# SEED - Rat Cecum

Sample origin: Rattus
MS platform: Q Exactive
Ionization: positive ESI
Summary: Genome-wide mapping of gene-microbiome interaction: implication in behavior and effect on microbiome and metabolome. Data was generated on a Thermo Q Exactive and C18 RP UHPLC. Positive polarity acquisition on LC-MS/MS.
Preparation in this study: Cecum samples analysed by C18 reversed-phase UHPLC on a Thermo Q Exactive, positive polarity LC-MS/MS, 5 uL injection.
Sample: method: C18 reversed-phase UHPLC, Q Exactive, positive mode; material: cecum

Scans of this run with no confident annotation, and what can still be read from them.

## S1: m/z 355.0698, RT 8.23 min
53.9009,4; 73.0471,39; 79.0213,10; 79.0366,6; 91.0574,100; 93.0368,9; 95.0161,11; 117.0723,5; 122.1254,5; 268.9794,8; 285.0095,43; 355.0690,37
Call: Reads as siloxane background ion.

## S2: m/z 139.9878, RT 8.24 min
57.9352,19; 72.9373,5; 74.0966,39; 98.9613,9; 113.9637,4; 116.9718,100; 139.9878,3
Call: Reads as inorganic or metal-containing ion.

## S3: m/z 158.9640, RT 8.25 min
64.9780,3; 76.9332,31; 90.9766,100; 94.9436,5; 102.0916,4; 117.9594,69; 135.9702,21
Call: Reads as inorganic or metal-containing ion.

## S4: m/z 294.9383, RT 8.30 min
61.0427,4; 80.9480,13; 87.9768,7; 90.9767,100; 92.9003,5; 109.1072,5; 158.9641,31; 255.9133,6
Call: Reads as inorganic or metal-containing ion.

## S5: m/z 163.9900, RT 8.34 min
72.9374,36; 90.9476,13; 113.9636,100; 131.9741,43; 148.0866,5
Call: Reads as inorganic or metal-containing ion.

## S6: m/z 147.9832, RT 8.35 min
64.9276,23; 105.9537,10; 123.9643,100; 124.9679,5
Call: Reads as inorganic or metal-containing ion.

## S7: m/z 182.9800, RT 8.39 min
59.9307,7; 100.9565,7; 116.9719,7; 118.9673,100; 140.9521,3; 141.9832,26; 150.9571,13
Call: Reads as inorganic or metal-containing ion.

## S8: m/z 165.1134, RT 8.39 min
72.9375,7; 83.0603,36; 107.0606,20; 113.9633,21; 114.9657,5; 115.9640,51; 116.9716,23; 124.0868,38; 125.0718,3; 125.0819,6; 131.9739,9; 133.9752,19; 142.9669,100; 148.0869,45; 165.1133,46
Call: Tentative composition C8H13N4+. Some main peaks are unassigned, so the spectrum may be mixed.

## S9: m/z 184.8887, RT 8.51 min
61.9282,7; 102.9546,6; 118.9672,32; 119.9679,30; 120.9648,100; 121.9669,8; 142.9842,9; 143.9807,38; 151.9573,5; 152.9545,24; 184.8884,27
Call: Reads as inorganic or metal-containing ion.

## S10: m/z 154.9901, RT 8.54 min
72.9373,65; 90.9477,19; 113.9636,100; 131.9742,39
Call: Reads as inorganic or metal-containing ion.

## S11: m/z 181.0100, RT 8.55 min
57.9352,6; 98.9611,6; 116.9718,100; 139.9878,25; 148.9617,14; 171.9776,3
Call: Reads as inorganic or metal-containing ion.

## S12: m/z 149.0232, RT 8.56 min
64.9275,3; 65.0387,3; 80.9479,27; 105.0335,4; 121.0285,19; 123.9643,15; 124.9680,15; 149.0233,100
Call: Composition C8H5O3+; not identified further.

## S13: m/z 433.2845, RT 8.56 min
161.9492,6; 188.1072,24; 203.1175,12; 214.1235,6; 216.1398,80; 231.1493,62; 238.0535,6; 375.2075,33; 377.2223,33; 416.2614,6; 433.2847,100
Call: Composition C28H37N2O2+; not identified further. Class: Quinolines and derivatives.
Fragment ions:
433.2847 precursor
377.2223 C24H29N2O2+
375.2075 C24H27N2O2+
231.1493 C14H19N2O+
214.1235 C14H16NO+
203.1175 C12H15N2O+
188.1072 C12H14NO+

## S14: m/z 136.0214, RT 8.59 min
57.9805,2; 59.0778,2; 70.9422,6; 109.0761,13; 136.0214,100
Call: Tentative composition C7H6NS+.

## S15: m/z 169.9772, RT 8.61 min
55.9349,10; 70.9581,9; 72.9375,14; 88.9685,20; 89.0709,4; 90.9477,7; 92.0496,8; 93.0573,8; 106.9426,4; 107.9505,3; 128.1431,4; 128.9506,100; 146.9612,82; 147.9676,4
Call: Reads as inorganic or metal-containing ion.

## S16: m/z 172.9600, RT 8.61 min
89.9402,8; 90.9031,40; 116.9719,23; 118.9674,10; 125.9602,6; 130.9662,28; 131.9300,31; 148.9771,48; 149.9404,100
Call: Reads as inorganic or metal-containing ion.

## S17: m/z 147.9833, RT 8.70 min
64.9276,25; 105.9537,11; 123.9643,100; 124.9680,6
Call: Reads as inorganic or metal-containing ion.

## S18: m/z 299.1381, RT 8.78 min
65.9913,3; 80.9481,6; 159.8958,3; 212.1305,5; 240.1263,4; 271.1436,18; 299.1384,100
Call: Tentative composition C17H19N2O3+. A better scan would help confirm this.
Fragment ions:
299.1384 precursor
271.1436 C16H19N2O2+
240.1263 C15H16N2O+•
212.1305 C14H16N2+•
Ranked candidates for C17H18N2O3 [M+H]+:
CC#Cc1ccc(C2C(=O)N3CCCCN3C2=O)c(OC)c1 (7%)
methyl 1-(8-formylquinolin-5-yl)piperidine-2-carboxylate, COC(=O)C1CCCCN1c1ccc(C=O)c2ncccc12 (3%)
other (90%)

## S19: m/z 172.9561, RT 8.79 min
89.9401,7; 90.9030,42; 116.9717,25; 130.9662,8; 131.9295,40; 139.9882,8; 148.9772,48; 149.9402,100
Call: Reads as inorganic or metal-containing ion.

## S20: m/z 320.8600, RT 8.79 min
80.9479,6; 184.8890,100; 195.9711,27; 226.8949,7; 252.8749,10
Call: Reads as inorganic or metal-containing ion.

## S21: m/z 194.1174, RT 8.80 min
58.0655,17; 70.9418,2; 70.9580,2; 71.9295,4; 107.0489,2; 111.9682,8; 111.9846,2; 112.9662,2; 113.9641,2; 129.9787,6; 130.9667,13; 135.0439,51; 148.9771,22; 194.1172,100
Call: C11H16NO2+; most likely C11H16NO2 as [M]+. No structure assigned.
Fragment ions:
194.1172 precursor
135.0439 C8H7O2+
107.0489 C7H7O+
58.0655 C3H8N+
Ranked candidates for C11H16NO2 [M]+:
(4-carboxyphenyl)methyl-trimethylazanium, C[N+](C)(C)Cc1ccc(C(=O)O)cc1 (53%)
other (47%)

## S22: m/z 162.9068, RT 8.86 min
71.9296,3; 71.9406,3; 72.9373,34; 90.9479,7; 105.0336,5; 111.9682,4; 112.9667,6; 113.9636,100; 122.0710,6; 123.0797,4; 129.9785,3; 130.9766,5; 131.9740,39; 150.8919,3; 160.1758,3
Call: Reads as inorganic or metal-containing ion.

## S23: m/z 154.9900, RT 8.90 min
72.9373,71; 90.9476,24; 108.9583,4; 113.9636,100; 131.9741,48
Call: Reads as inorganic or metal-containing ion.

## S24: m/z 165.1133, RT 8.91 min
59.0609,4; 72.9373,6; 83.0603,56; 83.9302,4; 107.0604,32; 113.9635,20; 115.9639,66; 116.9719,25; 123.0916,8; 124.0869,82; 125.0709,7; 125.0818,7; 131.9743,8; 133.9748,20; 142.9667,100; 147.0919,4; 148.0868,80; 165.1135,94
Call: Tentative composition C8H13N4+.
Fragment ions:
165.1135 precursor
148.0868 C8H10N3+
125.0818 C5H9N4+
124.0869 C6H10N3+
123.0916 C7H11N2+
107.0604 C6H7N2+
83.0603 C4H7N2+
59.0609 C2H7N2+

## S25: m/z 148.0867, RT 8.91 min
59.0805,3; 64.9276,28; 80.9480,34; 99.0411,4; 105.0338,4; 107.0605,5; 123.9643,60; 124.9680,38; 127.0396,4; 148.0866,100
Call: Tentative composition C8H10N3+. Some main peaks are unassigned, so the spectrum may be mixed.
